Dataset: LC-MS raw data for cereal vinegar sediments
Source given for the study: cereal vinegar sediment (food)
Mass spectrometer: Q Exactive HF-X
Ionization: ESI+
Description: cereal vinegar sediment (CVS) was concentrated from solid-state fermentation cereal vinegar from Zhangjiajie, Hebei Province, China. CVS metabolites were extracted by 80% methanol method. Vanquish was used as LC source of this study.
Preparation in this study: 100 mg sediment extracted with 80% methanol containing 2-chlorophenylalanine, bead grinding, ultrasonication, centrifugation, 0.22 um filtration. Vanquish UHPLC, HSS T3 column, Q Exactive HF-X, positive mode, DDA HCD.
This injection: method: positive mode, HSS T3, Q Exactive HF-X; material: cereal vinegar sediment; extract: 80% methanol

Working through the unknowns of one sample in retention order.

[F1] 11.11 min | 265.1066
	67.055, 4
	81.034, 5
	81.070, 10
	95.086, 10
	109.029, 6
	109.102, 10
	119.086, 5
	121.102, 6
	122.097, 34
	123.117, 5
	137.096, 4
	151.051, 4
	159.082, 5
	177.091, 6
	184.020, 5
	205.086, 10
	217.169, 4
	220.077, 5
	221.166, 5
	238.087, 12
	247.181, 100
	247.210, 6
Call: Precursor loses C2H4O2 to 205.086. Small ions: 123.117 C9H15+, 122.097 C8H12N+, 121.102 C9H13+, 119.086 C9H11+, 109.102 C8H13+, 109.029 C6H5O2+, 95.086 C7H11+, 81.070 C6H9+. No confident formula. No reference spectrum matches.

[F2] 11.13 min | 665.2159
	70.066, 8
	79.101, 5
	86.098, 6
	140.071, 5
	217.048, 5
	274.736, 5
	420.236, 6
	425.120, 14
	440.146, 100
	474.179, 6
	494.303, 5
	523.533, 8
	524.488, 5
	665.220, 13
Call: Small ions: 140.071 C7H10NO2+, 70.066 C4H8N+. No confident formula. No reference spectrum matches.

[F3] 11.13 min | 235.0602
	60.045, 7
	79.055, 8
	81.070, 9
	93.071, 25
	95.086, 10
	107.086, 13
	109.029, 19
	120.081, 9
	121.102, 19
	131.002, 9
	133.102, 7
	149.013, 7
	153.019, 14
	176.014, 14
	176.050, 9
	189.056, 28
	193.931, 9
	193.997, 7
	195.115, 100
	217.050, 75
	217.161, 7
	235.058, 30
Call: Best ion formula, uncertain: C12H11O5+.

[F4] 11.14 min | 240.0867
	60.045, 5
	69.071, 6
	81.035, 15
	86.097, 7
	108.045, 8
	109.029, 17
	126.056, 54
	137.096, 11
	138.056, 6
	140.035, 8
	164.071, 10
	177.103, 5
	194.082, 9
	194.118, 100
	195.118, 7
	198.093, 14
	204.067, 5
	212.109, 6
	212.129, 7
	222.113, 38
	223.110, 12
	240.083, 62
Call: Best ion formula, uncertain: C11H14NO5+.

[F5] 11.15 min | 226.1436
	70.066, 3
	81.034, 4 [C5H5O+]
	84.961, 7
	86.097, 6 [C5H12N+]
	112.040, 3
	126.056, 3
	143.960, 3
	143.997, 19
	148.096, 3
	162.008, 8
	166.106, 7
	180.103, 11 [C10H14NO2+ (C2H6O lost)]
	180.139, 100 [C11H18NO+ (CH2O2 lost)]
	185.129, 3
	208.097, 7
	208.133, 3
	209.093, 3
	226.145, 16 [C12H20NO3+ precursor]
Call: Likely formula C12H19NO3 ([M+H]+, ion C12H20NO3+). Likely class: Carboxylic acids and derivatives.

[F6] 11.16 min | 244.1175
	70.066, 100 [C4H8N+]
	81.034, 11 [C5H5O+]
	86.097, 7 [C5H12N+]
	94.029, 18 [C5H4NO+]
	98.061, 14 [C5H8NO+]
	120.081, 88 [C8H10N+]
	134.060, 5 [C8H8NO+]
	146.061, 28 [C9H8NO+ (C2H10O4 lost)]
	149.024, 9 [C8H5O3+ (C3H13NO2 lost)]
	151.076, 8 [C9H11O2+ (C2H7NO3 lost)]
	154.074, 10
	161.060, 5 [C10H9O2+ (CH9NO3 lost)]
	175.075, 7
	176.071, 7 [C10H10NO2+ (CH8O3 lost)]
	198.092, 14
	202.087, 19
	203.070, 24
	216.101, 6
	217.134, 18
	226.109, 6 [C11H16NO4+ (H2O lost)]
	226.182, 5
	244.119, 10 [C11H18NO5+ precursor]
Call: Likely formula C11H17NO5 ([M+H]+, ion C11H18NO5+). Likely class: Carboxylic acids and derivatives.

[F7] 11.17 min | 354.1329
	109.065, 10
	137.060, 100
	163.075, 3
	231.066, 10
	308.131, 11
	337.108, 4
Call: Formula candidates: C20H20NO5+ (66% of fragment height); C12H24N3O7S+ (66% of fragment height). Top candidate: [M+H]+ of C20H19NO5. Assuming C20H20NO5+: fragment formulas: 231.066 C13H11O4+, 137.060 C8H9O2+, 109.065 C7H9O+. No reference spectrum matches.

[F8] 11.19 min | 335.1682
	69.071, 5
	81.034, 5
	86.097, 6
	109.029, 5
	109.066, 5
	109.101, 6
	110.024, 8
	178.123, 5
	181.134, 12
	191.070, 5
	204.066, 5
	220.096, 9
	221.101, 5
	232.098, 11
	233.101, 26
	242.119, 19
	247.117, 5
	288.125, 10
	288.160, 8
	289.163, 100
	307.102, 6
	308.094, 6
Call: Ion formula C18H24NO5+; adduct and structure open. What was isolated is the M+1 isotope of that ion.

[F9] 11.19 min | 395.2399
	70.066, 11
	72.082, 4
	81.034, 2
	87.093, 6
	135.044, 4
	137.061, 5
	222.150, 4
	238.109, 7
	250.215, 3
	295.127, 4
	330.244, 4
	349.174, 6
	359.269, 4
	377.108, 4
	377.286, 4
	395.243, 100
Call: Small ions: 137.061 C8H9O2+, 87.093 C4H11N2+, 81.034 C5H5O+, 70.066 C4H8N+. No confident formula. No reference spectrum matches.

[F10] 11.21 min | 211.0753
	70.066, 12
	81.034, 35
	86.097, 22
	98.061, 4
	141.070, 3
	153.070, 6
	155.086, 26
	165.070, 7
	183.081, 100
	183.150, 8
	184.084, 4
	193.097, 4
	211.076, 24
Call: Precursor loses CO to 183.081. Small ions: 155.086 C12H11+, 86.097 C5H12N+, 81.034 C5H5O+, 70.066 C4H8N+. No confident formula. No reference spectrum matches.

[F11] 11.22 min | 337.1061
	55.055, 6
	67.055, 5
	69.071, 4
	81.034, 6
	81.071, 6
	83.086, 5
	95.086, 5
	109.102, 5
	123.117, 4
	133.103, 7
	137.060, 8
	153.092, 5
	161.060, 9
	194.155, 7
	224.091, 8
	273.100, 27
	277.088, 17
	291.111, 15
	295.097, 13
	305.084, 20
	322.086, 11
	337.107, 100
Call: Precursor loses C2H2O to 295.097. Small ions: 123.117 C9H15+, 109.102 C8H13+, 95.086 C7H11+, 83.086 C6H11+, 81.071 C6H9+, 81.034 C5H5O+, 69.071 C5H9+, 67.055 C5H7+, 55.055 C4H7+. No confident formula. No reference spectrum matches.

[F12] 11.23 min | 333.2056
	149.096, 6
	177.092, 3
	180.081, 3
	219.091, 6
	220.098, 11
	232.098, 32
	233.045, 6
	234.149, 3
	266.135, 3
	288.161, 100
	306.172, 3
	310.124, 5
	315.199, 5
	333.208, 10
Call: Best ion formula, uncertain: C20H29O4+. Some main peaks are unassigned, so the spectrum may be mixed.

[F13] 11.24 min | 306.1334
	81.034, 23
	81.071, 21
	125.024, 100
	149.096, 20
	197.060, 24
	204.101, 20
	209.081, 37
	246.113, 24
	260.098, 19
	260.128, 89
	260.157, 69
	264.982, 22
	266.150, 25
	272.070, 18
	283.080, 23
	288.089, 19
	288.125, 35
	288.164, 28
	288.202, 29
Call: Ion formula C16H20NO5+; adduct and structure open.

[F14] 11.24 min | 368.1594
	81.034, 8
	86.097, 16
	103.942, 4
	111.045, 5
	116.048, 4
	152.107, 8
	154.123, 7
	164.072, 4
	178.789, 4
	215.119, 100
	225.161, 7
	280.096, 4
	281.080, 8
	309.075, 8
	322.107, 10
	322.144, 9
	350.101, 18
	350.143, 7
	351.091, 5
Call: Small ions: 154.123 C9H16NO+, 86.097 C5H12N+, 81.034 C5H5O+. No confident formula. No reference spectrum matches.

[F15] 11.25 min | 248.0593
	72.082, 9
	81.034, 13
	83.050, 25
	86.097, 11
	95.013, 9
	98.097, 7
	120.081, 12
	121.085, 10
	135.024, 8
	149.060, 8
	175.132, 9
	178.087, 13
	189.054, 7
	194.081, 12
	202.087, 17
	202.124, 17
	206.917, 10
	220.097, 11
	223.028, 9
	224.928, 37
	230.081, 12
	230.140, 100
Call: Small ions: 120.081 C8H10N+, 98.097 C6H12N+, 95.013 C5H3O2+, 86.097 C5H12N+, 83.050 C5H7O+, 81.034 C5H5O+, 72.082 C4H10N+. No confident formula. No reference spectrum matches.

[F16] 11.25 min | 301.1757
	72.082, 34 [C4H10N+]
	81.034, 9 [C5H5O+]
	90.056, 31 [C3H8NO2+]
	108.045, 12 [C6H6NO+]
	109.029, 11 [C6H5O2+]
	135.092, 23 [C8H11N2+]
	147.092, 12 [C9H11N2+]
	153.103, 14 [C8H13N2O+]
	165.103, 37 [C9H13N2O+]
	169.065, 10 [C12H9O+]
	170.069, 26 [C7H10N2O3+•]
	184.133, 18 [C10H18NO2+]
	195.114, 24 [C10H15N2O2+]
	197.059, 13
	198.064, 39 [C8H10N2O4+•]
	206.082, 13 [C11H12NO3+ (C3H13NO2 lost)]
	220.061, 9
	221.045, 100
	236.950, 12
	256.096, 9
	269.083, 23
	273.113, 9
Call: Best ion formula, uncertain: C14H25N2O5+. The call may need more than this one scan.

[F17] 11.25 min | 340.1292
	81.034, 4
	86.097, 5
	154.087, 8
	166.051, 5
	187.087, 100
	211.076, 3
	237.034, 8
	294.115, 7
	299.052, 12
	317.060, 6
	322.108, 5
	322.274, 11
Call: Formula candidates: C18H18N3O4+ (65% of fragment height). Top candidate: [M+H]+ of C18H17N3O4. Assuming C18H18N3O4+: fragment formulas: 187.087 C11H11N2O+, 166.051 C8H8NO3+, 154.087 C8H12NO2+. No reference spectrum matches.

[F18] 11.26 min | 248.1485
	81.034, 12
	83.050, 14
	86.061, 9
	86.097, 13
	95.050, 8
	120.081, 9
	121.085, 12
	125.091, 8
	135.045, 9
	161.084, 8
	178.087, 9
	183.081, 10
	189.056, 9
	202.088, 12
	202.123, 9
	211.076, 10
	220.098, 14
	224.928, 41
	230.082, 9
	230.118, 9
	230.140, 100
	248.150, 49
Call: Precursor loses H2O to 230.140, C6H10O5 to 86.097. Small ions: 120.081 C8H10N+, 86.097 C5H12N+, 86.061 C4H8NO+, 83.050 C5H7O+. No confident formula. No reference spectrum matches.

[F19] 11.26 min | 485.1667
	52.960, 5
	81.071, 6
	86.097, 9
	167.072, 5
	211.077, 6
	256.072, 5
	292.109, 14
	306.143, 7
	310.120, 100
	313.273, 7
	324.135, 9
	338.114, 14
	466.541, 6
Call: Small ions: 86.097 C5H12N+, 81.071 C6H9+. No confident formula. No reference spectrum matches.

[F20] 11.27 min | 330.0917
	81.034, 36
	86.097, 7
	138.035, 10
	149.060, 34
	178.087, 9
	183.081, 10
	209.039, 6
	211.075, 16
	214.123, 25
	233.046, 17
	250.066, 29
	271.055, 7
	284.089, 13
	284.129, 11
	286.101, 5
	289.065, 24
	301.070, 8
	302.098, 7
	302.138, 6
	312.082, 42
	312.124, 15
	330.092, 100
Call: Reads as calcium adduct ion (CaC12H22N2O4S+).

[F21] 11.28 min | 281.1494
	135.092, 5 [C8H11N2+]
	149.108, 9 [C9H13N2+]
	156.139, 11 [C9H18NO+]
	161.107, 3
	177.103, 25 [C10H13N2O+]
	195.113, 100 [C10H15N2O2+ (C4H6O2 lost)]
	211.076, 7
	253.084, 4
	269.065, 3
	281.151, 6 [C14H21N2O4+ precursor]
Call: Best ion formula, uncertain: C14H21N2O4+.

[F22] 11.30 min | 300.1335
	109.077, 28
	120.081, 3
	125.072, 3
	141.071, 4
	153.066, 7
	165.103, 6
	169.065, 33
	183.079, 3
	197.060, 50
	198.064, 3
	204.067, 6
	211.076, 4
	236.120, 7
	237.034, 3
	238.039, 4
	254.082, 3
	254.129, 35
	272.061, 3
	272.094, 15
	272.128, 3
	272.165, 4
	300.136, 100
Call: Precursor loses CH2O2 to 254.129, CH2O2 + H2O to 236.120. Formula candidates: C16H18N3O3+ (77% of fragment height). Top candidate: [M+H]+ of C16H17N3O3. Assuming C16H18N3O3+: peaks explained: 254.129 C15H16N3O+, 254.082 C15H12NO3+, 236.120 C15H14N3+, 211.076 C14H11O2+, 204.067 C11H10NO3+, 197.060 C13H9O2+, 169.065 C12H9O+, 165.103 C9H13N2O+, 153.066 C7H9N2O2+, 141.071 C11H9+, 125.072 C6H9N2O+, 120.081 C8H10N+, 109.077 C6H9N2+. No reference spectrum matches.
